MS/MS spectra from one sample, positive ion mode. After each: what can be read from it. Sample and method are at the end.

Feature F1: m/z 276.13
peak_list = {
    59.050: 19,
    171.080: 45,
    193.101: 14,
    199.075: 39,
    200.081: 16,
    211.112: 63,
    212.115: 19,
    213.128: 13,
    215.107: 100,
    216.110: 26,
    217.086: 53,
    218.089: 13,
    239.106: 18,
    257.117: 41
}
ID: Tentative composition C16H19O4+. What was isolated is the M+1 isotope of that ion. Estimated probability 0.68. Elutes at 4.2 min.

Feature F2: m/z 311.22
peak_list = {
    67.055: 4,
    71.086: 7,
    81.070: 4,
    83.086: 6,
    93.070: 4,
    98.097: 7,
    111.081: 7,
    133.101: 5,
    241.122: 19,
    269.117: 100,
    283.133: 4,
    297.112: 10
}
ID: Fragments with one fitting formula: 98.097 C6H12N+, 83.086 C6H11+, 71.086 C5H11+. No formula scored well. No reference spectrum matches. Elutes at 4.1 min.

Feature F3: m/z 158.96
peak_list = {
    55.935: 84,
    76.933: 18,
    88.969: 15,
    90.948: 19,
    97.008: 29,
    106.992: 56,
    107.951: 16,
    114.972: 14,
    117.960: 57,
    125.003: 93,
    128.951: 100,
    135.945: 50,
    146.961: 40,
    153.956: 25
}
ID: Reads as inorganic or metal-containing ion. Estimated probability 0.80. Elutes at 4.2 min.

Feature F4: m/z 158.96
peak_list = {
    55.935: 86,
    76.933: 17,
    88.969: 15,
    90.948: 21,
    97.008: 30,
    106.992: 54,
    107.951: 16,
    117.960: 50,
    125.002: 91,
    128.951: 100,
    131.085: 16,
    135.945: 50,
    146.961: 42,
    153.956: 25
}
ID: Reads as inorganic or metal-containing ion. Estimated probability 0.80. Elutes at 4.3 min.

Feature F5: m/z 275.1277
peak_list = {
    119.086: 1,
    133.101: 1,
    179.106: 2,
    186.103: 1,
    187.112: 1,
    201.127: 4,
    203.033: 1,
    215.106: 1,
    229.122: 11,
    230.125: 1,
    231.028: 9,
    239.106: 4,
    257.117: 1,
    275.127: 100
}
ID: Fragments with one fitting formula: 133.101 C10H13+, 119.086 C9H11+. No formula scored well. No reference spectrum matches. Elutes at 4.0 min.

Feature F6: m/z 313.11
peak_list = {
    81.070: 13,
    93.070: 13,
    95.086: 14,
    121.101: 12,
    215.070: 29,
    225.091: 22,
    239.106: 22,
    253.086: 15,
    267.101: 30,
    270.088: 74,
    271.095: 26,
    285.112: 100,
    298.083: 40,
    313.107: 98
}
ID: Fragments with one fitting formula: 121.101 C9H13+, 95.086 C7H11+, 93.070 C7H9+, 81.070 C6H9+. No formula scored well. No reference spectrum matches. Elutes at 4.3 min.

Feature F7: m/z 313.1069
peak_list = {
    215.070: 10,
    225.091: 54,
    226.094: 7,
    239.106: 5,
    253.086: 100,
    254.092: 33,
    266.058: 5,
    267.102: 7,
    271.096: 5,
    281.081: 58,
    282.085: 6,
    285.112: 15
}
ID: No formula scored well. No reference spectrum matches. Elutes at 4.1 min.

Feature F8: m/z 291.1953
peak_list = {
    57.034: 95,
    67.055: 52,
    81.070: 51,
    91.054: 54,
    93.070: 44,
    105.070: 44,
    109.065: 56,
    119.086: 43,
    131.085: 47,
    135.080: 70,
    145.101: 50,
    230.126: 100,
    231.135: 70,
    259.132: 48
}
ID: Fragments with one fitting formula: 145.101 C11H13+, 131.085 C10H11+, 119.086 C9H11+, 105.070 C8H9+, 93.070 C7H9+, 91.054 C7H7+, 81.070 C6H9+, 67.055 C5H7+, 57.034 C3H5O+. No formula scored well. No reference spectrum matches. Elutes at 4.1 min.

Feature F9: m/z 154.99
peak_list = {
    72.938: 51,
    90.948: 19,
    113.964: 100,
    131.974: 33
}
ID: Reads as inorganic or metal-containing ion. Estimated probability 0.80. Elutes at 4.1 min.

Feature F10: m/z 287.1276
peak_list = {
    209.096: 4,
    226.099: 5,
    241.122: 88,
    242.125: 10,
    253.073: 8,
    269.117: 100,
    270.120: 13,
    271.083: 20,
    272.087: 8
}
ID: No formula scored well. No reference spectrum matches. Elutes at 4.0 min.

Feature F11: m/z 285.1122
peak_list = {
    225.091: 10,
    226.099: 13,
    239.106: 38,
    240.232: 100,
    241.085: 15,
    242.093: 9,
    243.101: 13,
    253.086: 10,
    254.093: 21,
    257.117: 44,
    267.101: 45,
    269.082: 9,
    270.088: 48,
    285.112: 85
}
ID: No formula scored well. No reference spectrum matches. Elutes at 4.3 min.

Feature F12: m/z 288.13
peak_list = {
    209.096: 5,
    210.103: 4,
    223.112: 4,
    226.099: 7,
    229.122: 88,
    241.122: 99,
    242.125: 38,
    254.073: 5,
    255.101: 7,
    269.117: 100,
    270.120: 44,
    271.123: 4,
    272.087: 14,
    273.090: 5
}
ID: Tentative composition C17H19O4+. What was isolated is the M+1 isotope of that ion. Estimated probability 0.61. Elutes at 4.0 min.

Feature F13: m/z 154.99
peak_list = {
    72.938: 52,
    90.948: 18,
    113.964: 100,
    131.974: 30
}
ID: Reads as inorganic or metal-containing ion. Estimated probability 0.80. Elutes at 4.0 min.

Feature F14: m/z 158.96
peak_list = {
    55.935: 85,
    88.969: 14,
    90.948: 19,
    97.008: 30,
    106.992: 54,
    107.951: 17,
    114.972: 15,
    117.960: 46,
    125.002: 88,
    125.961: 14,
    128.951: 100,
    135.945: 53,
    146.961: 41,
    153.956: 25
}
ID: Reads as inorganic or metal-containing ion. Estimated probability 0.80. Elutes at 4.2 min.

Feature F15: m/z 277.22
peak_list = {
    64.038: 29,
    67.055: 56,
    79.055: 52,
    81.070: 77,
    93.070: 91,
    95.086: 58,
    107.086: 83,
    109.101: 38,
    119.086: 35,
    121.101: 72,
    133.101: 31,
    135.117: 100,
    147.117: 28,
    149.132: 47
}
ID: Fragments with one fitting formula: 67.055 C5H7+. No formula scored well. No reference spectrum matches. Elutes at 4.1 min.

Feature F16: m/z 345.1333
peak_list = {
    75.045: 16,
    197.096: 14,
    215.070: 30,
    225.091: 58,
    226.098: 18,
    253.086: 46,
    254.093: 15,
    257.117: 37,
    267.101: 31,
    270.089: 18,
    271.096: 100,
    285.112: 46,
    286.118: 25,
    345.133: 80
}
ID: Fragments with one fitting formula: 75.045 C3H7O2+. No formula scored well. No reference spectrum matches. Elutes at 4.1 min.

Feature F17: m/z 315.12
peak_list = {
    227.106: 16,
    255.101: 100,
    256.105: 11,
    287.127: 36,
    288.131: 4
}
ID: No formula scored well. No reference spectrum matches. Elutes at 4.1 min.

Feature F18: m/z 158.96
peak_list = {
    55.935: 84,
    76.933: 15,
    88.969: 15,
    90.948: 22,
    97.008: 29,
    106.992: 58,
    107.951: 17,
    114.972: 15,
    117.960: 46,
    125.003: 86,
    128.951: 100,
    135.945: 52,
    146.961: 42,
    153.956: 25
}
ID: Reads as inorganic or metal-containing ion. Estimated probability 0.80. Elutes at 4.1 min.

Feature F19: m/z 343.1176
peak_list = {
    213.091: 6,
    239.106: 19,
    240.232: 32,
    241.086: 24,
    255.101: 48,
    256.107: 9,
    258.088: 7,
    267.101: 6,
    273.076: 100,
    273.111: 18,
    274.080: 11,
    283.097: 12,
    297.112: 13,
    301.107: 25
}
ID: No formula scored well. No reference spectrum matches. Elutes at 4.3 min.

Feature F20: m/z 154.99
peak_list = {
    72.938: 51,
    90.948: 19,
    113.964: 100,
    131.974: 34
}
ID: Reads as inorganic or metal-containing ion. Estimated probability 0.80. Elutes at 4.1 min.

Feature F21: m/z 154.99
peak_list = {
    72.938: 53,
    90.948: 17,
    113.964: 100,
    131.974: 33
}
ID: Reads as inorganic or metal-containing ion. Estimated probability 0.80. Elutes at 4.3 min.

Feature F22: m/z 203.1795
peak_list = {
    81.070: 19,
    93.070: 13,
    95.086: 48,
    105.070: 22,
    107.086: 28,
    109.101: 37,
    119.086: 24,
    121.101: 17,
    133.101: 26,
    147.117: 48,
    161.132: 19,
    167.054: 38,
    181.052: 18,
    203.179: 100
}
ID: Fragments with one fitting formula: 161.132 C12H17+, 147.117 C11H15+, 133.101 C10H13+, 121.101 C9H13+, 119.086 C9H11+, 109.101 C8H13+, 107.086 C8H11+, 105.070 C8H9+, 95.086 C7H11+, 93.070 C7H9+, 81.070 C6H9+. No formula scored well. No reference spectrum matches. Elutes at 4.0 min.

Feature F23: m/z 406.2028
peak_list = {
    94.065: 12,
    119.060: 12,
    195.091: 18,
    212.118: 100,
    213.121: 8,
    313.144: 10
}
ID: Fragments with one fitting formula: 119.060 C7H7N2+, 94.065 C6H8N+. No formula scored well. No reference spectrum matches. Elutes at 4.2 min.

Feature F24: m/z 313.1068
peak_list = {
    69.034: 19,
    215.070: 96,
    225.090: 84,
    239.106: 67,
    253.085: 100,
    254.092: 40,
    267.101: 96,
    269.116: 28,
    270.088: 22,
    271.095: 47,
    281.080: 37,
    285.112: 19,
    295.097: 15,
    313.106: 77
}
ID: Fragments with one fitting formula: 69.034 C4H5O+. No formula scored well. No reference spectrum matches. Elutes at 4.2 min.

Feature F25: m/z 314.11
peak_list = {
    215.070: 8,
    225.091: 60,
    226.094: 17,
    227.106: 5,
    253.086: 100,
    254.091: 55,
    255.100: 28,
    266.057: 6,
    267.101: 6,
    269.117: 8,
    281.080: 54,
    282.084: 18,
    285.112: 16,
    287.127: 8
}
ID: Composition C18H17O5+; not identified further. What was isolated is the M+1 isotope of that ion. Estimated probability 0.94. Elutes at 4.1 min.

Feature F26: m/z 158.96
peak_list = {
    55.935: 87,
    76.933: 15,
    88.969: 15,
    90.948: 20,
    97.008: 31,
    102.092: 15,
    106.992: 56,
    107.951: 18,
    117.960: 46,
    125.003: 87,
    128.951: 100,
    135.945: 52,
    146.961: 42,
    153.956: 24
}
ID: Reads as inorganic or metal-containing ion. Estimated probability 0.80. Elutes at 4.0 min.

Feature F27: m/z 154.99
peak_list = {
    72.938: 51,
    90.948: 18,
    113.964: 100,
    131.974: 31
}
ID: Reads as inorganic or metal-containing ion. Estimated probability 0.80. Elutes at 4.3 min.

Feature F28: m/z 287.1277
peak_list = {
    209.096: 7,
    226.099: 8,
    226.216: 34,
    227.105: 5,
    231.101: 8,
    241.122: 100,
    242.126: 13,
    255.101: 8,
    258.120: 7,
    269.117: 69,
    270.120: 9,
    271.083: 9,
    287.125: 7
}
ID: No formula scored well. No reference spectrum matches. Elutes at 4.2 min.

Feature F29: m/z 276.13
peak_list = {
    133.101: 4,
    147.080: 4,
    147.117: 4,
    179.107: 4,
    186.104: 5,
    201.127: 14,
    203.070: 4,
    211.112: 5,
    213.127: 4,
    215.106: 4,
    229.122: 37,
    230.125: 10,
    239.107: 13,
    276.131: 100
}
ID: No formula scored well. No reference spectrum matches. Elutes at 4.0 min.

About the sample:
Organism or sample type: Euphorbiaceae
MS platform: Q-Exactive Plus
Preparation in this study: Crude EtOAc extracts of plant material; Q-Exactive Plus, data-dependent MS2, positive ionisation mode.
Run details: setting: New Caledonia; material: plant crude extract; method: Q-Exactive Plus, ddMS2, positive mode; extract: ethyl acetate
Title: New Caledonian Euphorbiaceae part1
Repository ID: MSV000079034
